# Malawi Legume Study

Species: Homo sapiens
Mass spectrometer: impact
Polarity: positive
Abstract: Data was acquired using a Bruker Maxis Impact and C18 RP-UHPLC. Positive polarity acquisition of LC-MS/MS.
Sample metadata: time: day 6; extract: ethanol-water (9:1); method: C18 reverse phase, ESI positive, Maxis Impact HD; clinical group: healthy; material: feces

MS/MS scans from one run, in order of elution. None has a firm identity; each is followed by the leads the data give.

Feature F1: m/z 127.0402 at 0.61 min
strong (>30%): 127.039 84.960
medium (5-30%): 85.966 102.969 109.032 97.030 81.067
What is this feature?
Best ion formula, uncertain: C6H7O3+.

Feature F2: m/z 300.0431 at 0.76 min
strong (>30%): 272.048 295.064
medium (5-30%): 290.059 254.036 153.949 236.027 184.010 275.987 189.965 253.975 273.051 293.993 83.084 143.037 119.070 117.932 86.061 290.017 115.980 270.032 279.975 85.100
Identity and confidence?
Mass differences fit CO to 272.048, CH2O2 + H2O to 236.027. Fragments with one fitting formula: 86.061 C4H8NO+.

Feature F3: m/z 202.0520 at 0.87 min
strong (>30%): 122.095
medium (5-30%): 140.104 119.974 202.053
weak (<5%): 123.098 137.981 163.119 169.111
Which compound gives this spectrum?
[M+Na]+ of C6H13NO3S; best candidate, uncertain: Cyclamate, O=S(=O)(O)NC1CCCCC1. A better scan would help confirm this.
Annotated peaks: 202.053: precursor | 122.095: C6H13NNa+
Chance of each structure for C6H13NO3S [M+Na]+: Cyclamate, O=S(=O)(O)NC1CCCCC1 (0.59) | something else (0.41)

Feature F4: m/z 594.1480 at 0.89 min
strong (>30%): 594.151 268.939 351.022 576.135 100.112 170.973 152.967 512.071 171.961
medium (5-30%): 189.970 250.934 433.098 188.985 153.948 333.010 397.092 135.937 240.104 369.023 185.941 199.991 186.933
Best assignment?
Fragments with one fitting formula: 100.112 C6H14N+.

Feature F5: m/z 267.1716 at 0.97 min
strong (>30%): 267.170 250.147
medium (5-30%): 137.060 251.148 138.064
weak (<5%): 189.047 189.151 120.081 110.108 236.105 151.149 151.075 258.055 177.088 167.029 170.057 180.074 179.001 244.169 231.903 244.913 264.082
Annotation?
Best ion formula, uncertain: C14H23N2O3+.
Annotated peaks: 267.170: precursor | 250.147: C14H20NO3+ | 189.151: C10H21O3+ | 151.149: C11H19+ | 137.060: C8H9O2+ | 120.081: C8H10N+
Chance of each structure for C14H22N2O3 [M+H]+: COc1cc(CCC(=O)NCCCCN)ccc1O (0.10) | something else (0.90)

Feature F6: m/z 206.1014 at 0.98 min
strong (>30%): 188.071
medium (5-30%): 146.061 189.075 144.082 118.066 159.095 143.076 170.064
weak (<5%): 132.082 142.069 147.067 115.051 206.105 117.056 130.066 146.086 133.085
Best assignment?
Fragments with one fitting formula: 144.082 C10H10N+, 118.066 C8H8N+.

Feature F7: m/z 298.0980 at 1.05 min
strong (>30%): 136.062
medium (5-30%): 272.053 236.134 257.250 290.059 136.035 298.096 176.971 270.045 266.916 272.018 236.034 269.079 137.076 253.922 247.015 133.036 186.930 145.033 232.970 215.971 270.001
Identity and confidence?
Best ion formula, uncertain: C11H16N5O3S+.
Annotated peaks: 298.096: precursor | 145.033: C6H9O2S+ | 136.062: C5H6N5+ | 136.035: C8H8S+•
Chance of each structure for C11H15N5O3S [M+H]+: 5'-methylthioadenosine, CSCC1OC(n2cnc3c(N)ncnc32)C(O)C1O (0.10) | CC1(n2cnc3c(N)ncnc32)OC(CO)C(O)C1S (0.06) | something else (0.84)

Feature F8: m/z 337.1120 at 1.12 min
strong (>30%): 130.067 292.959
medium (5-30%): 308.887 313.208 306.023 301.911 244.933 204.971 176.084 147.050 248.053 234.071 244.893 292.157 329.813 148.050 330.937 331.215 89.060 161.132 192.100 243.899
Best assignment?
Fragments with one fitting formula: 130.067 C9H8N+, 89.060 C4H9O2+. Commonly read as 130.067 (indole methylene), 89.060 (polyethylene glycol unit), though other structures fit.

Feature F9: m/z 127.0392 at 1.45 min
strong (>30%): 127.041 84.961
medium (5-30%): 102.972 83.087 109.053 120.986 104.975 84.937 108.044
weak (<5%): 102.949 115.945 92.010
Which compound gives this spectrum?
Reads as inorganic or metal-containing ion.

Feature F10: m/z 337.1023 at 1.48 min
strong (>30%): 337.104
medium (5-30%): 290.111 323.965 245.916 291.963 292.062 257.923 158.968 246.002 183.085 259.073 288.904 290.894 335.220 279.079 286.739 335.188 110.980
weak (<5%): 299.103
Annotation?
Best ion formula, uncertain: C19H17N2O2S+. A better scan would help confirm this.

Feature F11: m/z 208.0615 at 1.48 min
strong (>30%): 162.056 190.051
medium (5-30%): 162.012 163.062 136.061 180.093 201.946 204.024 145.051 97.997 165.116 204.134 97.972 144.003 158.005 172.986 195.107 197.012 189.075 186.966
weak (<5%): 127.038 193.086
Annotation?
Ion C10H10NO4+, likely [M+H]+ of C10H9NO4; structure open.
Annotated peaks: 190.051: C10H8NO3+ | 162.056: C9H8NO2+
Chance of each structure for C10H9NO4 [M+H]+: 6-methoxy-7-nitro-2,3-dihydroinden-1-one, COc1ccc2c(c1[N+](=O)[O-])C(=O)CC2 (0.06) | 2-methyl-5,6-dioxo-1,3-dihydroindole-2-carboxylic acid, CC1(C(=O)O)CC2=CC(=O)C(=O)C=C2N1 (0.05) | 2-(4-oxo-5H-furo[3,2-c]pyridin-7-yl)propanoic acid, CC(C(=O)O)c1c[nH]c(=O)c2ccoc12 (0.05) | something else (0.84)

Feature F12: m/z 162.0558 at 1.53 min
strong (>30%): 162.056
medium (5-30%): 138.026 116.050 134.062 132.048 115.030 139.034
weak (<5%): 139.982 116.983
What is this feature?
Composition C9H8NO2+; not identified further. May be an in-source fragment.

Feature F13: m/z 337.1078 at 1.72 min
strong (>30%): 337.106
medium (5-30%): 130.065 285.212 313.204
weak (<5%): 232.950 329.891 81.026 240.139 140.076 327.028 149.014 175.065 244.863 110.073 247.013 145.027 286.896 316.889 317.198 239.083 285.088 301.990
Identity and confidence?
Best ion formula, uncertain: C18H18NaO5+. This ion alone may not settle the call.

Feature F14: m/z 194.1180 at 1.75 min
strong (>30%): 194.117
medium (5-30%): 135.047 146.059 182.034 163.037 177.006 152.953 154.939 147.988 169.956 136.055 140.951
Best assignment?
Best ion formula, uncertain: C11H16NO2+.

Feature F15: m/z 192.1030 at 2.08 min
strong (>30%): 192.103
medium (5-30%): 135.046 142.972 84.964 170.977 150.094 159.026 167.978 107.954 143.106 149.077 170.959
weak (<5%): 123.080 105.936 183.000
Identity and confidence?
Best ion formula, uncertain: C11H14NO2+. A better scan would help confirm this.

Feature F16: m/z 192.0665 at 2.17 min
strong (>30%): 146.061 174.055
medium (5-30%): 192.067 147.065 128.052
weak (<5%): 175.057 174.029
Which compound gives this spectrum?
[M+H]+ of C10H9NO3; best candidate, uncertain: (2-oxo-2,3-dihydro-1H-indol-3-yl)acetic acid, O=C(O)CC1C(O)=Nc2ccccc21. A better scan would help confirm this.
Annotated peaks: 192.067: precursor | 174.055: C10H8NO2+ | 146.061: C9H8NO+
Chance of each structure for C10H9NO3 [M+H]+: (2-oxo-2,3-dihydro-1H-indol-3-yl)acetic acid, O=C(O)CC1C(O)=Nc2ccccc21 (0.57) | 5-hydroxyindole-3-acetic acid, O=C(O)Cc1c[nH]c2ccc(O)cc12 (0.04) | something else (0.39)

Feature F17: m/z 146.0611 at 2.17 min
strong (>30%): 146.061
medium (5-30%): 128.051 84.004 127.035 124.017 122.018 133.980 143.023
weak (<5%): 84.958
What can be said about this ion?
Best ion formula, uncertain: C9H8NO+.

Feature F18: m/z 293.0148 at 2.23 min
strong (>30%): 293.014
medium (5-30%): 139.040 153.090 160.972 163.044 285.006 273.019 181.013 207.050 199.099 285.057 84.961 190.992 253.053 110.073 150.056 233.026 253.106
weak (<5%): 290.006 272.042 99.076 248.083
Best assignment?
Best ion formula, uncertain: C9H10N4NaO2S2+. A better scan would help confirm this.

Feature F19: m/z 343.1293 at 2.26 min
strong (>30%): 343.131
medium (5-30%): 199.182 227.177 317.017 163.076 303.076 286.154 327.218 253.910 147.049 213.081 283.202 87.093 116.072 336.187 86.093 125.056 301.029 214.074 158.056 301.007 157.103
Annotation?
Best ion formula, uncertain: C18H19N2O5+. A better scan would help confirm this.

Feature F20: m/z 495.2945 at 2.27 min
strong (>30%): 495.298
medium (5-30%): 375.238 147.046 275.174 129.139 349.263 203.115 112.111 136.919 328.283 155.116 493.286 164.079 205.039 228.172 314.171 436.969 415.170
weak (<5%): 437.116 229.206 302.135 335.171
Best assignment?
Best ion formula, uncertain: C28H39N4O4+. A better scan would help confirm this.

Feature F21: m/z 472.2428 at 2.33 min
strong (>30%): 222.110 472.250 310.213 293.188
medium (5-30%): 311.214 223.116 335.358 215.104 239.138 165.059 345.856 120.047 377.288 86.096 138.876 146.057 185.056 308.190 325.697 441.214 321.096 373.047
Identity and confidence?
[M+H]+ of C25H33N3O6; best candidate, uncertain: O=C(C=Cc1ccc(O)c(O)c1)NCCCCNCCCNC(=O)CCc1ccc(O)c(O)c1. A better scan would help confirm this.
Annotated peaks: 472.250: precursor | 310.213: C16H28N3O3+ | 293.188: C16H25N2O3+ | 222.110: C7H16N3O5+ | 215.104: C9H15N2O4+ | 185.056: C7H9N2O4+ | 165.059: C12H7N+• | 146.057: C4H8N3O3+ | 86.096: C5H12N+
Chance of each structure for C25H33N3O6 [M+H]+: O=C(C=Cc1ccc(O)c(O)c1)NCCCCNCCCNC(=O)CCc1ccc(O)c(O)c1 (0.53) | something else (0.47)

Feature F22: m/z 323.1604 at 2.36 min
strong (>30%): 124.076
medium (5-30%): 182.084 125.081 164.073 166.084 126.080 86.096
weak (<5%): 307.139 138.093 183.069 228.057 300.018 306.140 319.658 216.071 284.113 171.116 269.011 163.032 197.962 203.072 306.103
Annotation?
Best ion formula, uncertain: C16H23N2O5+. A better scan would help confirm this.
Annotated peaks: 182.084: C9H12NO3+ | 164.073: C9H10NO2+ | 138.093: C8H12NO+ | 124.076: C7H10NO+
